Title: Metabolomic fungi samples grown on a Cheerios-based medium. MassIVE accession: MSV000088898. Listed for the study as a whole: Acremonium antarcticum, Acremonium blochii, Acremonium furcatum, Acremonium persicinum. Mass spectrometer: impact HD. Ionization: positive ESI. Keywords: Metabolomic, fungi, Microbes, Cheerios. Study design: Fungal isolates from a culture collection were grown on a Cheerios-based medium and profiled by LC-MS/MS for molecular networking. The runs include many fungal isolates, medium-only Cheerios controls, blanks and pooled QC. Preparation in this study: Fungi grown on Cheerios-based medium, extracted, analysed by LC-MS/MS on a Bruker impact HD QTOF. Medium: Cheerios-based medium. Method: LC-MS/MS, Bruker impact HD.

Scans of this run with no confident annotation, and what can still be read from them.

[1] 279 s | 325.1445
- 81.074 : 6
- 93.068 : 8
- 109.067 : 7
- 109.101 : 6 C8H13+
- 123.078 : 14
- 133.103 : 8 C10H13+
- 137.061 : 7
- 137.094 : 7
- 191.068 : 11
- 197.085 : 6
- 209.081 : 9
- 235.134 : 8
- 239.071 : 15 C15H11O3+
- 243.088 : 6
- 255.065 : 31 C15H11O4+
- 257.070 : 6
- 267.068 : 20 C16H11O4+
- 269.082 : 100 C16H13O4+
- 270.081 : 8
- 295.100 : 33 C18H15O4+
- 323.147 : 14
- 323.175 : 9
Interpretation: C20H21O4+; most likely C20H20O4 as [M+H]+. No structure assigned. Class: Benzopyrans.

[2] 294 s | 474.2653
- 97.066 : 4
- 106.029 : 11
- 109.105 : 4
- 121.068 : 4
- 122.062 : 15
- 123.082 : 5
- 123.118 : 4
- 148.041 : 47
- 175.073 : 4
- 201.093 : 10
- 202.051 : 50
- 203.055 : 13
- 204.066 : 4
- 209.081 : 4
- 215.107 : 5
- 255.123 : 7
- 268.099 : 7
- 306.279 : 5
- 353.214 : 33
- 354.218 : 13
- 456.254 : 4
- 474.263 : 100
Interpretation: Formula candidates: C22H40N3O6S+ (97% of fragment height). Fragments with one fitting formula: 123.118 C9H15+, 123.082 C8H11O+, 122.062 C7H8NO+, 97.066 C6H9O+.

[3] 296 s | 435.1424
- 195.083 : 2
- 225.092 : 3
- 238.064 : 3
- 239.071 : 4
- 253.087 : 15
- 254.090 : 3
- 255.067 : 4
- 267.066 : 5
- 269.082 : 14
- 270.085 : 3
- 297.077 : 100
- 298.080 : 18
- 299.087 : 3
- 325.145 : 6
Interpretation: Likely metal adduct ion.

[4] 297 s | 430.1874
- 109.066 : 3
- 135.045 : 8 C8H7O2+
- 163.039 : 5
- 165.055 : 3
- 210.069 : 4
- 225.094 : 4
- 238.063 : 4
- 239.071 : 7 C15H11O3+
- 253.086 : 8 C16H13O3+
- 254.091 : 3
- 255.066 : 9 C15H11O4+
- 267.066 : 8 C16H11O4+
- 269.082 : 100 C16H13O4+
- 270.084 : 20
- 271.209 : 2
- 295.098 : 6 C18H15O4+
- 297.077 : 88 C17H13O5+
- 298.080 : 12
- 299.092 : 5
- 315.086 : 3
- 325.146 : 12 C20H21O4+
- 326.146 : 4
Interpretation: Tentative composition C23H28NO7+.

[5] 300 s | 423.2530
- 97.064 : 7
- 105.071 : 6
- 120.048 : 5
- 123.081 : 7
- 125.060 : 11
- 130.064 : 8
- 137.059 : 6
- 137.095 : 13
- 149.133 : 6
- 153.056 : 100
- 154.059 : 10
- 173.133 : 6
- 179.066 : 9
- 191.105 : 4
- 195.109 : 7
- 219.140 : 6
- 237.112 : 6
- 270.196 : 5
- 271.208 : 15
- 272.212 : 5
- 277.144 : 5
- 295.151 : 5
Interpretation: Fragments with one fitting formula: 153.056 C8H9O3+, 149.133 C11H17+, 105.071 C8H9+.

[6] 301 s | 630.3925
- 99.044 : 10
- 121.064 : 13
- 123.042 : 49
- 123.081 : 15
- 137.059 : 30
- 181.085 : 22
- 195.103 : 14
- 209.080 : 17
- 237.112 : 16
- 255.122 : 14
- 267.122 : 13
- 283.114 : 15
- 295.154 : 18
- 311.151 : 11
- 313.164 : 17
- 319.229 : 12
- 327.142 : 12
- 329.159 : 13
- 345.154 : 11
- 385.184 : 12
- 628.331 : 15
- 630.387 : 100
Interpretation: No annotation.

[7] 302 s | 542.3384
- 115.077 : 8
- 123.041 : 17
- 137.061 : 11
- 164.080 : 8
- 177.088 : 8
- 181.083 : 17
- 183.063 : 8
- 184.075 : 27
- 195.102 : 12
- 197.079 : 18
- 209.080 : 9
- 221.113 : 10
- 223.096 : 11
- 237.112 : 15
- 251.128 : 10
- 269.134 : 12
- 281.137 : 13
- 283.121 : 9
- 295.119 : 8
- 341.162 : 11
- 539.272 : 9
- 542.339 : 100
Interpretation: Fragments with one fitting formula: 115.077 C6H11O2+.

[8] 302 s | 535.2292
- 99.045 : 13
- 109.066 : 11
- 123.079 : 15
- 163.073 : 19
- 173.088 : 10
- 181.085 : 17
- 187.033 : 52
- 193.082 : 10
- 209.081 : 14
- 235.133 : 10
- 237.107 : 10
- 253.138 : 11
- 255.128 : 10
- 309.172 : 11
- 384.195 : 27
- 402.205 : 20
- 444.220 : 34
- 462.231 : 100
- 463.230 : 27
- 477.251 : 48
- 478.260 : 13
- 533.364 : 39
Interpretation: Fragments with one fitting formula: 109.066 C7H9O+, 99.045 C5H7O2+.

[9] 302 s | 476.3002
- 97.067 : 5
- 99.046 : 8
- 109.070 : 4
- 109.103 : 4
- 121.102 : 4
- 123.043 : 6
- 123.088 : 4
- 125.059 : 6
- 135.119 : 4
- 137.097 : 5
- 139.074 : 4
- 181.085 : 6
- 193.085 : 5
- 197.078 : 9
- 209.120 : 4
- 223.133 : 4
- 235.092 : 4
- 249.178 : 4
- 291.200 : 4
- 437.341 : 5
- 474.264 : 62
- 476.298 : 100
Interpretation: Fragments with one fitting formula: 121.102 C9H13+, 99.046 C5H7O2+.

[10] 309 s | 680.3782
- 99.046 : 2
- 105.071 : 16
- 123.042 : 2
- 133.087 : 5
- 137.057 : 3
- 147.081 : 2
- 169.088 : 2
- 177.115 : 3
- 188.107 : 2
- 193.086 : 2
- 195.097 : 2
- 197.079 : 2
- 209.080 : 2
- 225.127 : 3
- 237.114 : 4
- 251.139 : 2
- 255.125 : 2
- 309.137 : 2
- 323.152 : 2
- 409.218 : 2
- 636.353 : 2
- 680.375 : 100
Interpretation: Fragments with one fitting formula: 169.088 C9H13O3+, 105.071 C8H9+.

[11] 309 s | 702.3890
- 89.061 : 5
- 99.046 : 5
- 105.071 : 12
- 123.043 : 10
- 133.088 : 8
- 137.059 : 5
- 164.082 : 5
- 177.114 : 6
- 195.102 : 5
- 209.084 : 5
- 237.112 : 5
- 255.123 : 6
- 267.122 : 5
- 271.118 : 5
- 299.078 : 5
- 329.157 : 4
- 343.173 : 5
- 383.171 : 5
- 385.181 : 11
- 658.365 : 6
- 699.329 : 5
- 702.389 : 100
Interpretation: Fragments with one fitting formula: 133.088 C6H13O3+, 105.071 C8H9+, 89.061 C4H9O2+. Often a marker: 133.088 (polyethylene glycol unit), 89.061 (polyethylene glycol unit); isomers are possible.

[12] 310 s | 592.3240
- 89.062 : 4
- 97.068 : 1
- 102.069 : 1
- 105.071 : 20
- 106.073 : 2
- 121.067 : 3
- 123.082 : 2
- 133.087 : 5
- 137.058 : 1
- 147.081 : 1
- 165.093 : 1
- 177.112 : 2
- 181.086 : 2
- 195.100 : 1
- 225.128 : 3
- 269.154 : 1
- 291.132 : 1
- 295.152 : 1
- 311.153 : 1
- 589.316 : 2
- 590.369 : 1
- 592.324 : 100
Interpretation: Fragments with one fitting formula: 165.093 C10H13O2+, 133.087 C6H13O3+, 123.082 C8H11O+, 105.071 C8H9+. Often a marker: 133.087 (polyethylene glycol unit); isomers are possible.

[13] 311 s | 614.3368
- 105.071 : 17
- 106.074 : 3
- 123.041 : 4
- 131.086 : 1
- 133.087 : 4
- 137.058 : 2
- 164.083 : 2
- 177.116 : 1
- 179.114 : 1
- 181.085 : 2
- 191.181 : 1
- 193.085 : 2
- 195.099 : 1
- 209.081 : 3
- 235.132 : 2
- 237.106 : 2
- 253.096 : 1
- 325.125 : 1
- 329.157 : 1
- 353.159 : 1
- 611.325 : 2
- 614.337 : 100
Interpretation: Fragments with one fitting formula: 133.087 C6H13O3+, 105.071 C8H9+. Often a marker: 133.087 (polyethylene glycol unit); isomers are possible.

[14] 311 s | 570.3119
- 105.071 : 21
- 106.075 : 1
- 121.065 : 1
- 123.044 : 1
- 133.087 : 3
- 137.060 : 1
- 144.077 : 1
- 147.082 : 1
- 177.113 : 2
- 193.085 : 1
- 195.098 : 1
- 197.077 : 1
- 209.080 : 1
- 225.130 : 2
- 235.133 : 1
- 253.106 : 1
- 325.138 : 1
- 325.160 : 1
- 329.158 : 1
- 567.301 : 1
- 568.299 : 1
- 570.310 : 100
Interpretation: Fragments with one fitting formula: 144.077 C5H10N3O2+, 133.087 C6H13O3+, 105.071 C8H9+.

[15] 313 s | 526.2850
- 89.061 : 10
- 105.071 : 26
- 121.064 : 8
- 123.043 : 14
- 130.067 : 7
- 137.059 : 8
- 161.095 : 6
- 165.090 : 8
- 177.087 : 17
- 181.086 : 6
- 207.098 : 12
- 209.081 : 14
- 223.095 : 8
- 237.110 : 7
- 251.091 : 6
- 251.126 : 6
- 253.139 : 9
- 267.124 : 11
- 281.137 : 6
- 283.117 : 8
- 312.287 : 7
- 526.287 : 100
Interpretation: Fragments with one fitting formula: 130.067 C9H8N+, 105.071 C8H9+, 89.061 C4H9O2+. Often a marker: 130.067 (indole methylene), 89.061 (polyethylene glycol unit); isomers are possible.

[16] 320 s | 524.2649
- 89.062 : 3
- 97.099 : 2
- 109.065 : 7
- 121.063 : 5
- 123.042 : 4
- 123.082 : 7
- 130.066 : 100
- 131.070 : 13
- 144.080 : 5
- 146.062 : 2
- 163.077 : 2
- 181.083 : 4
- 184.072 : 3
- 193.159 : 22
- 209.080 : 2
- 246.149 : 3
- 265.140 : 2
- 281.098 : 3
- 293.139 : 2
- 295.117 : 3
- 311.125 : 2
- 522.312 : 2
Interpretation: Fragments with one fitting formula: 130.066 C9H8N+, 123.082 C8H11O+. Often a marker: 130.066 (indole methylene); isomers are possible.

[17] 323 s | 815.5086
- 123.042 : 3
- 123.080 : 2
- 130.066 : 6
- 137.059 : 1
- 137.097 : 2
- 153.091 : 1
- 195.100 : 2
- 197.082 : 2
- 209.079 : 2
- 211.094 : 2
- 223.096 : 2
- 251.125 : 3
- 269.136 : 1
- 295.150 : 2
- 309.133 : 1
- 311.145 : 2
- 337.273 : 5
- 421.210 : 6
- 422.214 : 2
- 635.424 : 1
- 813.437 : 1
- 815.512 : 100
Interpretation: Fragments with one fitting formula: 130.066 C9H8N+. Often a marker: 130.066 (indole methylene); isomers are possible.

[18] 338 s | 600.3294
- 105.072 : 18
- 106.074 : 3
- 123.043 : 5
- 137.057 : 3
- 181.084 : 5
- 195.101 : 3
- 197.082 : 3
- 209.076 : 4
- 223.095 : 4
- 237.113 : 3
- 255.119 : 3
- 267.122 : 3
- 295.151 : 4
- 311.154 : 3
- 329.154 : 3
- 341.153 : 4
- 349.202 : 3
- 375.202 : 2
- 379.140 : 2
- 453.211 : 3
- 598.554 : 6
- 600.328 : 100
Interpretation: No annotation.

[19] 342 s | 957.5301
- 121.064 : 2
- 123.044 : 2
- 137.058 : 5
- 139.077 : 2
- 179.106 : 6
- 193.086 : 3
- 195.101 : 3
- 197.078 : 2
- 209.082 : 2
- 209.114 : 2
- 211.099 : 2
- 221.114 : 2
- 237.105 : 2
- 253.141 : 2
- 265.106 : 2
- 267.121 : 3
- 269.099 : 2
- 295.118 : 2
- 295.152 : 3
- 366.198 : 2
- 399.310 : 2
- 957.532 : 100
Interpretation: Fragments with one fitting formula: 139.077 C8H11O2+.

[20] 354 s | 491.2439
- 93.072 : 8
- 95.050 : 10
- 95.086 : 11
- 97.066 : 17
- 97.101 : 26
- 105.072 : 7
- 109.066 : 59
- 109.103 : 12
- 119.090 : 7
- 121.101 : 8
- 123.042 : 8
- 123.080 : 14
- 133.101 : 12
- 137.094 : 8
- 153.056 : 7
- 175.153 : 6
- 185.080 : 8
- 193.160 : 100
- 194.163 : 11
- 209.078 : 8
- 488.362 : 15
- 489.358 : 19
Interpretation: Fragments with one fitting formula: 153.056 C8H9O3+, 121.101 C9H13+, 109.103 C8H13+, 109.066 C7H9O+, 105.072 C8H9+, 97.101 C7H13+, 97.066 C6H9O+, 95.086 C7H11+, 95.050 C6H7O+, 93.072 C7H9+.

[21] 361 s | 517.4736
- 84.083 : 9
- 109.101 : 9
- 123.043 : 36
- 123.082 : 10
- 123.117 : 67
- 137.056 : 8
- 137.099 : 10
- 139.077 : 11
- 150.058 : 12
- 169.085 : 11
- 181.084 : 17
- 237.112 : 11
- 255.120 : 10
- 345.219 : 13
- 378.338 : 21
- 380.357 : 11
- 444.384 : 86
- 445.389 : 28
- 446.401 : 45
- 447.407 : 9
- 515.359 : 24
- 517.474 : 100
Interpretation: Fragments with one fitting formula: 123.117 C9H15+, 123.082 C8H11O+.

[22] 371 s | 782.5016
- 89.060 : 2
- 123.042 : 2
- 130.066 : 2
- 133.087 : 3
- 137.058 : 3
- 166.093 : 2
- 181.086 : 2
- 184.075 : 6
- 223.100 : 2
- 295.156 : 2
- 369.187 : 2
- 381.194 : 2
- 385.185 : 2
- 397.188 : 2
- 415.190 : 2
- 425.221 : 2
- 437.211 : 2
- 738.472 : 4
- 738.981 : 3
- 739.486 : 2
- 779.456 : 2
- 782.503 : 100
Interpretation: Fragments with one fitting formula: 133.087 C6H13O3+, 130.066 C9H8N+, 89.060 C4H9O2+. Often a marker: 133.087 (polyethylene glycol unit), 130.066 (indole methylene), 89.060 (polyethylene glycol unit); isomers are possible.
